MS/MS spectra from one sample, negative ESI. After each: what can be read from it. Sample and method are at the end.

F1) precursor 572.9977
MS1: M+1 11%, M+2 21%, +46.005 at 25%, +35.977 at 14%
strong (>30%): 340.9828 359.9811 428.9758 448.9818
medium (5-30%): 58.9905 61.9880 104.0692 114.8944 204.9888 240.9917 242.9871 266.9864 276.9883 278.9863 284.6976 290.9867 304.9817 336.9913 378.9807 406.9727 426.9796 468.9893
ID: Reads as inorganic or metal-containing ion. (p = 0.80). Elutes at 9.9 min. Collision energy 35.

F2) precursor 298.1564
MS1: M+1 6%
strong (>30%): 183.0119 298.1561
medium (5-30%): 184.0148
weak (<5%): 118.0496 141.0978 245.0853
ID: Ion C16H25O3S-, likely [M-H]- of C16H26O3S; structure open. What was isolated is the M+1 isotope of that ion. (p = 0.93). Elutes at 9.9 min. Collision energy 35.

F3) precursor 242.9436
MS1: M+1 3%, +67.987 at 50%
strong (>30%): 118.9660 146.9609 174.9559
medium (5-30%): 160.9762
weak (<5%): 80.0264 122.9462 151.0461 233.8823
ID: Reads as inorganic or metal-containing ion. (p = 0.80). Elutes at 9.9 min. Collision energy 35.

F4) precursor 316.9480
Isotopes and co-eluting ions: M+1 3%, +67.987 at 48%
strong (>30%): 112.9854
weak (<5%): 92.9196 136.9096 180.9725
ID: Reads as inorganic or metal-containing ion. (p = 0.80). Elutes at 9.9 min. Collision energy 35.

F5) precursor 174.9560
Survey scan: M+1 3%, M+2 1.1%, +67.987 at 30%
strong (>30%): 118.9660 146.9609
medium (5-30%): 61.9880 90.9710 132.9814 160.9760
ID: Likely calcium adduct ion: CaC3H3O6-. (p = 0.89). Elutes at 9.9 min. Collision energy 35.

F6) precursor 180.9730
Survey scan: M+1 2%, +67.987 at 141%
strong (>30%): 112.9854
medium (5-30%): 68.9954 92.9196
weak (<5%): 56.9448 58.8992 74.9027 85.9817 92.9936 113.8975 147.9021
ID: Reads as inorganic or metal-containing ion. This scan alone may not settle the call. (p = 0.78). Elutes at 9.9 min. Collision energy 35.

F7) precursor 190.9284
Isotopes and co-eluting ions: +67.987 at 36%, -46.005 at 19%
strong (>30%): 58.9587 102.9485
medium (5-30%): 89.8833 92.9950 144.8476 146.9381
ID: Reads as inorganic or metal-containing ion. (p = 0.80). Elutes at 9.9 min. Collision energy 35.

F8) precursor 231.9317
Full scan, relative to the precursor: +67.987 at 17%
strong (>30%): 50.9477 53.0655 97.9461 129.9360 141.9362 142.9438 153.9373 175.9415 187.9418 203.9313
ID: Reads as inorganic or metal-containing ion. (p = 0.65). Elutes at 9.9 min. Collision energy 35.

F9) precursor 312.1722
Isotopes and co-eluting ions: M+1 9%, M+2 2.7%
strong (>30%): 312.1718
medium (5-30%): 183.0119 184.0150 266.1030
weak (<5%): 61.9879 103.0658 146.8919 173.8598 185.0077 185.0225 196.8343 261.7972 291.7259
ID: Ion C17H27O3S-, likely [M-H]- of C17H28O3S; structure open. What was isolated is the M+1 isotope of that ion. (p = 0.93). Elutes at 9.9 min. Collision energy 35.

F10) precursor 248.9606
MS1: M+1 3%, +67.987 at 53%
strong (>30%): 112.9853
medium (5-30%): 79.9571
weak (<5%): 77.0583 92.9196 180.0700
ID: Reads as inorganic or metal-containing ion. This scan alone may not settle the call. (p = 0.78). Elutes at 9.9 min. Collision energy 35.

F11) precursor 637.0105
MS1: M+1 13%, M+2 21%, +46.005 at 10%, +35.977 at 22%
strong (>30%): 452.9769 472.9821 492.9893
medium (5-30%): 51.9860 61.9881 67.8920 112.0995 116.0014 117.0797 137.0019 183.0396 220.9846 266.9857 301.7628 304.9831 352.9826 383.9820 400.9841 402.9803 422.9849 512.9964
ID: Reads as inorganic or metal-containing ion. (p = 0.80). Elutes at 9.9 min. Collision energy 35.

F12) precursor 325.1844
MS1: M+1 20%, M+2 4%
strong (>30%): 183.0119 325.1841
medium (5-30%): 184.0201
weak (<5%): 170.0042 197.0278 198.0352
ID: [M-H]- of C18H30O3S; a weak lead is 4-dodecan-6-ylbenzenesulfonic acid, CCCCCCC(CCCCC)c1ccc(S(=O)(=O)O)cc1 or something close to it. Likely class: Benzene and substituted derivatives. (p = 0.52). Elutes at 9.9 min. Collision energy 35.
Ranked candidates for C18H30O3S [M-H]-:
  4-dodecan-3-ylbenzenesulfonic acid, CCCCCCCCCC(CC)c1ccc(S(=O)(=O)O)cc1, p=0.30
  4-dodecan-2-ylbenzenesulfonic acid, CCCCCCCCCCC(C)c1ccc(S(=O)(=O)O)cc1, p=0.09
  4-dodecan-6-ylbenzenesulfonic acid, CCCCCCC(CCCCC)c1ccc(S(=O)(=O)O)cc1, p=0.03
  4-(4,6,8-trimethylnonan-3-yl)benzenesulfonic acid, CCC(c1ccc(S(=O)(=O)O)cc1)C(C)CC(C)CC(C)C, p=0.03
  none of these, p=0.55
Fragment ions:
  183.0119 C8H7O3S-
  184.0201 C8H8O3S-•
  325.1841 C18H29O3S- precursor

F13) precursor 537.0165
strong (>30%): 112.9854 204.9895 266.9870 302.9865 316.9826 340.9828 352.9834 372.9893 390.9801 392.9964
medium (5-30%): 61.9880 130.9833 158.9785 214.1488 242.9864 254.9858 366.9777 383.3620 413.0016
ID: Reads as inorganic or metal-containing ion. (p = 0.65) The spectrum may be mixed. Elutes at 9.9 min. Collision energy 35.

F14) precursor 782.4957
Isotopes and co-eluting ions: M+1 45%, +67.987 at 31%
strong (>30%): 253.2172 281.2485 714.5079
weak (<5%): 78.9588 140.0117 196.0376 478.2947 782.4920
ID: Best ion formula, uncertain: C40H74NNaO10P-. This ion alone may not settle the call. (p = 0.51). Elutes at 9.9 min. Collision energy 35.
Fragment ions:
  253.2172 C16H29O2-
  281.2485 C18H33O2-
  714.5079 C39H73NO8P-
  782.4920 C40H74NNaO10P- precursor

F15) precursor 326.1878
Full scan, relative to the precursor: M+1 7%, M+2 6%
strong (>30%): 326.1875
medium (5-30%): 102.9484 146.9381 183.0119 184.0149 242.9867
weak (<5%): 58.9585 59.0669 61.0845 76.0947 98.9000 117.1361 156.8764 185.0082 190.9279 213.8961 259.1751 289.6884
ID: Composition C18H29O3S-; not identified further. What was isolated is the M+1 isotope of that ion. Elutes at 9.9 min. Collision energy 35.

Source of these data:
Organism or sample type: Vibrio cholerae
Acquired on: Thermo Fusion Orbitrap
Genotype: wild type
Material: bacterial cells
Strain: N16961 background
Method: rp neg
This injection: sample source: Bacterial origin
Project: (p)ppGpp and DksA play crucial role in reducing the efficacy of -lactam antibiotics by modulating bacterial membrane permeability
